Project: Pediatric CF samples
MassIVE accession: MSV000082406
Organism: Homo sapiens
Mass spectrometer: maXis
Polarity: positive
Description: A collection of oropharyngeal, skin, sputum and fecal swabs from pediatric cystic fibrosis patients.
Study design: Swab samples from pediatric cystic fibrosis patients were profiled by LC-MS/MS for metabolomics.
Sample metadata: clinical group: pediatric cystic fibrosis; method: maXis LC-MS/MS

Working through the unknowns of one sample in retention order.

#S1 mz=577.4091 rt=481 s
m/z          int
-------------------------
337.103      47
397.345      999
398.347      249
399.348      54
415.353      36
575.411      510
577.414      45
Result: Tentative composition C34H57O7+. This scan alone may not settle the call.
Annotated peaks: m/z 397.345 C28H45O+ loss of C6H12O6
Possible structures for C34H56O7 [M+H]+ (probability): CC(C)C(C)CCC(C)C1CCC2C3CC=C4CC(OC5OC(CO)C(O)C(O)C5O)CCC4(C)C3C(=O)CC12C (0.11); CC1CCC2(CC3CC4C5CCC6CC(OC7OC(CO)C(O)C(O)C7O)CCC6(C)C5CCC4(C)C3C2C)OC1 (0.07); something else (0.82)

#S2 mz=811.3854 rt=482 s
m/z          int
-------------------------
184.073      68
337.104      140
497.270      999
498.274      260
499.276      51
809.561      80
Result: Likely formula C42H60O14 ([M+Na]+, ion C42H60NaO14+).
Annotated peaks: m/z 497.270 C24H42NaO9+

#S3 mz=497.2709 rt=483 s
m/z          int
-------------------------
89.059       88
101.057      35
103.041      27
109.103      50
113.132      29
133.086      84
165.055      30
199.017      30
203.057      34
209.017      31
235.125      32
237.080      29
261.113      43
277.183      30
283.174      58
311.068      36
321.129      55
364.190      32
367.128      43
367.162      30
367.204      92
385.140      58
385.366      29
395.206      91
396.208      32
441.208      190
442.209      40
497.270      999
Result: The ion is C24H42NaO9+. This ion alone may not settle the call.

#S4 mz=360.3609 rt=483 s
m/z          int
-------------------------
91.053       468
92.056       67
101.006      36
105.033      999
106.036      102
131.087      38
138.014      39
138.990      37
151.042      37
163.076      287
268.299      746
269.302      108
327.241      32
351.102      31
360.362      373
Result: The ion is C25H46N+.

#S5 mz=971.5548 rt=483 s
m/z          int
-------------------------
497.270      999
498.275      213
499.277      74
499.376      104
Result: Likely formula C24H42O9 ([2M+Na]+, ion C48H84NaO18+). This ion alone may not settle the call.

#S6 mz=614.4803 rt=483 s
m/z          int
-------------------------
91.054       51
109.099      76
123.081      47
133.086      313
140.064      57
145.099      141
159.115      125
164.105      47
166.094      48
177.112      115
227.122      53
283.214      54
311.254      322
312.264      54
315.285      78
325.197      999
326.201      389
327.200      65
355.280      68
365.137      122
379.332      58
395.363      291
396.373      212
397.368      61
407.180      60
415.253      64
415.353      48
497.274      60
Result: Tentative composition C31H68NO10+. This scan alone may not settle the call.

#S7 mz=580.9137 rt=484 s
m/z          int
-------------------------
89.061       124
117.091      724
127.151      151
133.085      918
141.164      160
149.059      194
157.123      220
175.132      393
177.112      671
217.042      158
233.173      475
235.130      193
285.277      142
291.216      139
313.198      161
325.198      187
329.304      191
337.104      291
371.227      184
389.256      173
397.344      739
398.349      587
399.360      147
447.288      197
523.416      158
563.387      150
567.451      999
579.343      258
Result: Small ions: 141.164 C10H21+, 117.091 C6H13O2+.

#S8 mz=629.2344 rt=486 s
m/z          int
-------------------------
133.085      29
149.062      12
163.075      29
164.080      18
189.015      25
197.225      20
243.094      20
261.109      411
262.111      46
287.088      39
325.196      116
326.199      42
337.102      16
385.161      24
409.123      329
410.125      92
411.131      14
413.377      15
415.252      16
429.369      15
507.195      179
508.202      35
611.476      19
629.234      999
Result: Tentative composition C34H38NaO10+.
Annotated peaks: m/z 629.234 precursor; m/z 507.195 C27H32NaO8+ loss of C7H6O2; m/z 409.123 C21H22NaO7+; m/z 385.161 C20H26NaO6+; m/z 287.088 C14H16NaO5+; m/z 261.109 C13H18NaO4+; m/z 189.015 C8H6NaO4+; m/z 163.075 C10H11O2+

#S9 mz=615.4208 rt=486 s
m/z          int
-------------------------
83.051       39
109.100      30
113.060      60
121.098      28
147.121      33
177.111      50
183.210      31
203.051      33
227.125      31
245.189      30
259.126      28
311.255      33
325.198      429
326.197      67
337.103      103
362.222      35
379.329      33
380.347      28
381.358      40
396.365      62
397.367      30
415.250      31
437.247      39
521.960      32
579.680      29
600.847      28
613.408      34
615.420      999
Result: Tentative composition C35H60NaO7+. This scan alone may not settle the call.
Annotated peaks: m/z 615.420 precursor; m/z 437.247 C22H38NaO7+ loss of C13H22; m/z 325.198 C16H30NaO5+; m/z 311.255 C17H36NaO3+; m/z 245.189 C17H25O+; m/z 227.125 C10H20NaO4+; m/z 203.051 C6H12NaO6+; m/z 183.210 C13H27+; m/z 109.100 C8H13+

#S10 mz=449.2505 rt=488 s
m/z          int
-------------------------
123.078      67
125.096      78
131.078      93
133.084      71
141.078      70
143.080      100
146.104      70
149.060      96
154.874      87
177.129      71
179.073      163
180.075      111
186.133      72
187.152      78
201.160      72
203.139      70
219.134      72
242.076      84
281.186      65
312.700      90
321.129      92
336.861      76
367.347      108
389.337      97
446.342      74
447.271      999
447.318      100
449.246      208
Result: Tentative composition C23H38NaO7+. This ion alone may not settle the call. Some main peaks are unassigned, so the spectrum may be mixed.

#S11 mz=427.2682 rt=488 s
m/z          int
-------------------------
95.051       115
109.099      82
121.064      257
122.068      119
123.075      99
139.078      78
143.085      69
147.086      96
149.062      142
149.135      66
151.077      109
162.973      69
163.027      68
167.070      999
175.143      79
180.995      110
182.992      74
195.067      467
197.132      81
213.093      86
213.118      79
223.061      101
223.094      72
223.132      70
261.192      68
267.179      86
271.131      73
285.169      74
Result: Tentative composition C23H39O7+.
Annotated peaks: m/z 285.169 C15H25O5+ loss of C8H14O2; m/z 267.179 C12H27O6+ loss of C11H12O; m/z 223.132 C13H19O3+; m/z 197.132 C15H17+; m/z 167.070 C9H11O3+; m/z 143.085 C11H11+; m/z 121.064 C8H9O+
Possible structures for C23H38O7 [M+H]+ (probability): CC(C)(C)OC(=O)C1OC2(CCCC2)OC1(C(=O)OC(C)(C)C)C1(O)CCCCC1 (0.08); 2-glyceryl-prostaglandin H2, CCCCCC(O)C=CC1C2CC(OO2)C1CC=CCCCC(=O)OC(CO)CO (0.05); something else (0.87)

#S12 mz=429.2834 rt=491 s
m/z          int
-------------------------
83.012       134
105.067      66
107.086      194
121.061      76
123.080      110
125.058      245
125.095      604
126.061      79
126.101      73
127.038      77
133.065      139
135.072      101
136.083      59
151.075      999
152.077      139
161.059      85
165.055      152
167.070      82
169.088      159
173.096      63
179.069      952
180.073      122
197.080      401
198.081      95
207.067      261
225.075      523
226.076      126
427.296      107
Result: Likely formula C23H40O7 ([M+H]+, ion C23H41O7+).
Annotated peaks: m/z 225.075 C11H13O5+; m/z 197.080 C10H13O4+; m/z 179.069 C10H11O3+; m/z 173.096 C12H13O+; m/z 167.070 C9H11O3+; m/z 161.059 C10H9O2+; m/z 151.075 C9H11O2+; m/z 127.038 C6H7O3+; m/z 125.095 C8H13O+; m/z 123.080 C8H11O+; m/z 107.086 C8H11+; m/z 83.012 C4H3O2+

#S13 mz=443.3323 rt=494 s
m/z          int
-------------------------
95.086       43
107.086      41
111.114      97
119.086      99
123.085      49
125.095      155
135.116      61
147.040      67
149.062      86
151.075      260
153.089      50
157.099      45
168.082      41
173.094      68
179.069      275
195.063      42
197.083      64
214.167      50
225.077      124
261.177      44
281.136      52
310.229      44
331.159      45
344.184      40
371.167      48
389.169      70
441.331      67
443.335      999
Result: Small ions: 135.116 C10H15+, 119.086 C9H11+, 107.086 C8H11+.

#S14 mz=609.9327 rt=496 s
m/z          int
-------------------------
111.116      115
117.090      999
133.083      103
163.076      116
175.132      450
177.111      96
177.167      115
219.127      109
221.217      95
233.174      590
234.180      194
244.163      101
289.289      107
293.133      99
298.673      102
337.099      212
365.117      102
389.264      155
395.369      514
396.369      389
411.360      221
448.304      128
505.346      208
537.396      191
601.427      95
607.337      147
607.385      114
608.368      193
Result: Small ions: 111.116 C8H15+.

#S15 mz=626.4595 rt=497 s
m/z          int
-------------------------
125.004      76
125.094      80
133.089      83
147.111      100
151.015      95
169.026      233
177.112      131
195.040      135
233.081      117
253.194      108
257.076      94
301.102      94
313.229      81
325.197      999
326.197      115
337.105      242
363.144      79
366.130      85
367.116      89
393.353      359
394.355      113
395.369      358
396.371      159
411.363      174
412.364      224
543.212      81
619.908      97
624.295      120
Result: Tentative composition C35H64NO8+. This scan alone may not settle the call.
